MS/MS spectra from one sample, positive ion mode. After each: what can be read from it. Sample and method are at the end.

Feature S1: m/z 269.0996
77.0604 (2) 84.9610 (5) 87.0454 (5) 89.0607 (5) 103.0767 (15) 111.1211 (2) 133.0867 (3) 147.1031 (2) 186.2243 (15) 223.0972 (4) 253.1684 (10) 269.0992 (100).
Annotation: By mass alone: 103.0767 C5H11O2+, 89.0607 C4H9O2+, 87.0454 C4H7O2+, 77.0604 C3H9O2+. Possible markers: 89.0607 (polyethylene glycol unit). No formula scored well. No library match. It comes off at 3.9 min.

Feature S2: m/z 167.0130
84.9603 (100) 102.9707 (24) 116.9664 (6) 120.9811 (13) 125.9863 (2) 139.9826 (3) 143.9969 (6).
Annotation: Likely inorganic or metal-containing ion. (p = 0.80). It comes off at 3.2 min.

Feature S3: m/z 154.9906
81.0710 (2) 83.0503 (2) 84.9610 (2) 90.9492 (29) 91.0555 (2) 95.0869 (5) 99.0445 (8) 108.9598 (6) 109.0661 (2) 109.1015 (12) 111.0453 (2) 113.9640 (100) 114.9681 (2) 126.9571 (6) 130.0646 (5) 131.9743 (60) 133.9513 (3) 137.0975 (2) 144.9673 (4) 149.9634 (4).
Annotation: Likely iron adduct ion: FeC4H7N2O+. (p = 0.92). It comes off at 3.8 min.

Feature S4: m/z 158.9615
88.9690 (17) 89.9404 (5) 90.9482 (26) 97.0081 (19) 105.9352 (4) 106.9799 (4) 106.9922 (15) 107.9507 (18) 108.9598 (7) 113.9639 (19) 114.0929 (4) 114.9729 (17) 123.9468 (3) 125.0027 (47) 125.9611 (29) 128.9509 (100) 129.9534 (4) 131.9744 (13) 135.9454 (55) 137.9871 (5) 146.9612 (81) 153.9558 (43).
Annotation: Likely inorganic or metal-containing ion. (p = 0.80). It comes off at 3.1 min.

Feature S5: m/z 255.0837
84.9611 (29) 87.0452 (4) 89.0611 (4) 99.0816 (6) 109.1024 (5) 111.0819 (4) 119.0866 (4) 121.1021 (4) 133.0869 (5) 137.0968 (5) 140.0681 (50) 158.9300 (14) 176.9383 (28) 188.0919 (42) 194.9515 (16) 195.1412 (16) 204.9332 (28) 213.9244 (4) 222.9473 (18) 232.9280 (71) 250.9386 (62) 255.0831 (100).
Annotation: Ion formula probably C10H16NaO6+. This ion alone may not settle the call. Much of the strong signal is not assigned to this ion. It comes off at 3.8 min.

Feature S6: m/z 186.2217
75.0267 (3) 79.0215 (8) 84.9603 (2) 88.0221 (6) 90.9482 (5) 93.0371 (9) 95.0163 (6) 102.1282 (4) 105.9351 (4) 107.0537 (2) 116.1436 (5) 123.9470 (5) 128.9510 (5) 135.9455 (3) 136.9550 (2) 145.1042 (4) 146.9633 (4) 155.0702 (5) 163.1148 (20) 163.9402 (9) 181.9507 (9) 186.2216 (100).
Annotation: Ion formula probably C12H28N+. May be an in-source fragment. It comes off at 3.4 min.

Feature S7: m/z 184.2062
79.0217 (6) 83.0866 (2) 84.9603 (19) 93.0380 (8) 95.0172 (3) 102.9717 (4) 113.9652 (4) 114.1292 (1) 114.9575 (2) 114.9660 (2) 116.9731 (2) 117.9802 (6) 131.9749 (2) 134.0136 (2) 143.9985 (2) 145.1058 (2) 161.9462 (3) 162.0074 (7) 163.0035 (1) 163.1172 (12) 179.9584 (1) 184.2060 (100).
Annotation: By mass alone: 114.1292 C7H16N+, 83.0866 C6H11+. No formula scored well. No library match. It comes off at 2.8 min.

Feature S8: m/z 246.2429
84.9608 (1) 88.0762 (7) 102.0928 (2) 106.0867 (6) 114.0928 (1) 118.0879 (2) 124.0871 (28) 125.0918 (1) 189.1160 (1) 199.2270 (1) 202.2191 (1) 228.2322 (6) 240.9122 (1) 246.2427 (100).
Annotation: Composition C14H32NO2+; not identified further. It comes off at 4.0 min.

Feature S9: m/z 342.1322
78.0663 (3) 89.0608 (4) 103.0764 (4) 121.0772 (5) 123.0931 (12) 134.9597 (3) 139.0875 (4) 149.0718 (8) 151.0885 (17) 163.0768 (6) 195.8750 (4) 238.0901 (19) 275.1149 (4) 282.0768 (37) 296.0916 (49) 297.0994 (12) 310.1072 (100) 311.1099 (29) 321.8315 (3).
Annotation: Ion formula probably C19H20NO5+. (p = 0.60). It comes off at 2.9 min.
Annotated peaks: 310.1072 = C18H16NO4+ loss of CH4O; 296.0916 = C17H14NO4+ loss of C2H6O; 282.0768 = C16H12NO4+ loss of C3H8O; 163.0768 = C10H11O2+ loss of C9H9NO3

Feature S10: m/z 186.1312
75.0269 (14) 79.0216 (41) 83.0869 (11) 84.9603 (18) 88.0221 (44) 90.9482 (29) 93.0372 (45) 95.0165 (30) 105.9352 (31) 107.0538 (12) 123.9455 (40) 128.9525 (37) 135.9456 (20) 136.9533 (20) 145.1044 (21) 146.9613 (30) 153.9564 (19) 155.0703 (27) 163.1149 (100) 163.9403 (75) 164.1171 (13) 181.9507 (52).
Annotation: Ion formula probably C10H20NS+. Much of the strong signal is not assigned to this ion. It comes off at 3.3 min.

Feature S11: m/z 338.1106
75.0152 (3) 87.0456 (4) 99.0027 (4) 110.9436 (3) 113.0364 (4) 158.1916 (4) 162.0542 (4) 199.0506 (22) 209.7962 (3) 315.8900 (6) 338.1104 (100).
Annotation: By mass alone: 87.0456 C4H7O2+. No formula scored well. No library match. It comes off at 3.0 min.

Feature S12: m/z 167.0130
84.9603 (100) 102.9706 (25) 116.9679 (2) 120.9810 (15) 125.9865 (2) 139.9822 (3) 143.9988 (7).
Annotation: Likely inorganic or metal-containing ion. (p = 0.80). It comes off at 3.9 min.

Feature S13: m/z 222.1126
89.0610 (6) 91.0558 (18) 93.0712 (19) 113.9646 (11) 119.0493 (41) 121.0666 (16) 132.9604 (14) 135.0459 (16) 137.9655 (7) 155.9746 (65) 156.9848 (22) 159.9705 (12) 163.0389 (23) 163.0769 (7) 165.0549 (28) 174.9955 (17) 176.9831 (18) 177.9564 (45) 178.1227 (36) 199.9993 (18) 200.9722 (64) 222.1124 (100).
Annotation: Composition C12H16NO3+; not identified further. It comes off at 3.1 min.

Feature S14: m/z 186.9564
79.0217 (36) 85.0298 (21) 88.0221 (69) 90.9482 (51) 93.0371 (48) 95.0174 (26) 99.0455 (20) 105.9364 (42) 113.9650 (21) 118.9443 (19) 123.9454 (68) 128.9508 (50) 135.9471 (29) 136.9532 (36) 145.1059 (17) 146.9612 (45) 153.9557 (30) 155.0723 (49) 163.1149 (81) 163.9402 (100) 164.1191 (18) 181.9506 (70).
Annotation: Likely inorganic or metal-containing ion. This scan alone may not settle the call. (p = 0.78). It comes off at 3.2 min.

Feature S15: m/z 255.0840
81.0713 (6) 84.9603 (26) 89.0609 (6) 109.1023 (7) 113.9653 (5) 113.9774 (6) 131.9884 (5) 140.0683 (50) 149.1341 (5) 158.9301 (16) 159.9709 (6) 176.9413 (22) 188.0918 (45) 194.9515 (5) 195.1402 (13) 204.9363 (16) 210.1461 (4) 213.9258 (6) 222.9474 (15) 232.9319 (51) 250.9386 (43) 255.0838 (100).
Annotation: By mass alone: 89.0609 C4H9O2+, 81.0713 C6H9+. No formula scored well. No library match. It comes off at 3.3 min.

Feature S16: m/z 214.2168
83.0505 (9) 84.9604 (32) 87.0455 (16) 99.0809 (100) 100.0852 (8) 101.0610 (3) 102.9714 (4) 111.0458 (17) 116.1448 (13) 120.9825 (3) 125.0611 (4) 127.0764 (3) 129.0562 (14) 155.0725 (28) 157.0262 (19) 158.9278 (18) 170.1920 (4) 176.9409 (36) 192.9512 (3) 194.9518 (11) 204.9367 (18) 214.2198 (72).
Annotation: By mass alone: 116.1448 C7H18N+. No formula scored well. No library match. It comes off at 2.9 min.

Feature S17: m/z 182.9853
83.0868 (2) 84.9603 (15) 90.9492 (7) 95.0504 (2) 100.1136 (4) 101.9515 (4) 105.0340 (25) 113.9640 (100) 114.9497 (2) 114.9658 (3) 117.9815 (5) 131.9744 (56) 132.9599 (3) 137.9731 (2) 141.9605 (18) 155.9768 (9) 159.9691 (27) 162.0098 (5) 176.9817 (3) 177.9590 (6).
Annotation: Likely inorganic or metal-containing ion. (p = 0.80). It comes off at 3.9 min.

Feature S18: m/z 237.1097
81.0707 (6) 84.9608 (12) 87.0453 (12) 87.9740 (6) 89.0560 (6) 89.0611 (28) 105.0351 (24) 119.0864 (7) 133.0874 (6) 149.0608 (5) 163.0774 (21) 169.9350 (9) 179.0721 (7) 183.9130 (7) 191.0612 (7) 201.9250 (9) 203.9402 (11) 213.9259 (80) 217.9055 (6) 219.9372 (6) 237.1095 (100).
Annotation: Ion formula probably C11H18NaO4+. This ion alone may not settle the call. It comes off at 4.0 min.

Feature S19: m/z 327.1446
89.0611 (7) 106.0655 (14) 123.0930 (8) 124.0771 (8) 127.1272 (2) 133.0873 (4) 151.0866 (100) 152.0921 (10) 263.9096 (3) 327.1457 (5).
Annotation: By mass alone: 124.0771 C7H10NO+, 123.0930 C7H11N2+, 106.0655 C7H8N+, 89.0611 C4H9O2+. Tentative formulas, best first: C17H19N4O3+ (86% of fragment height). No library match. It comes off at 2.8 min.

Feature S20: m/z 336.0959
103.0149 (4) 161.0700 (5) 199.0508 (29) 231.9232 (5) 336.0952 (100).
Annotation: C16H15N3NaO4+; most likely C16H15N3O4 as [M+Na]+. No structure assigned. This scan alone may not settle the call. (p = 0.90). It comes off at 3.7 min.
Annotated peaks: 336.0952 = precursor; 199.0508 = C11H7N2O2+ loss of C5H8NNaO2; 161.0700 = C7H10N2NaO+ loss of C9H5NO3

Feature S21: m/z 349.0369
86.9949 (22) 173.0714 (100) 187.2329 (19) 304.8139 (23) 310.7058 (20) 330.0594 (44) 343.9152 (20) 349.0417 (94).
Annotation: Composition C12H14KN4O4S+; not identified further. This ion alone may not settle the call. It comes off at 3.4 min.

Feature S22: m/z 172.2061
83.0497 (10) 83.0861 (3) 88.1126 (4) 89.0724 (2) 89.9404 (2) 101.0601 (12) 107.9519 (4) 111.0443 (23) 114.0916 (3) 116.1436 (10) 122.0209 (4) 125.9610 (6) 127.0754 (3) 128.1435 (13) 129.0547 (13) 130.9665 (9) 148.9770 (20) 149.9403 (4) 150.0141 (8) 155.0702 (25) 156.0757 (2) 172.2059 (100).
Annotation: Ion formula probably C11H26N+. This spectrum alone may not be enough to confirm it. It comes off at 3.0 min.

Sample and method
Mass spectrometer: Q Exactive
Preparation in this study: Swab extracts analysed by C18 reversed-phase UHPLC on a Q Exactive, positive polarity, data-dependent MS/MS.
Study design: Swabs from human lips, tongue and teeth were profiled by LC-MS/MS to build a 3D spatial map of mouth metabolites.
Run type: standard
Method: C18 RP-UHPLC, Q Exactive, positive mode
Dataset: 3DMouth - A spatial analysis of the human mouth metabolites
Tags: Human, Swab, Mouth, Teeth
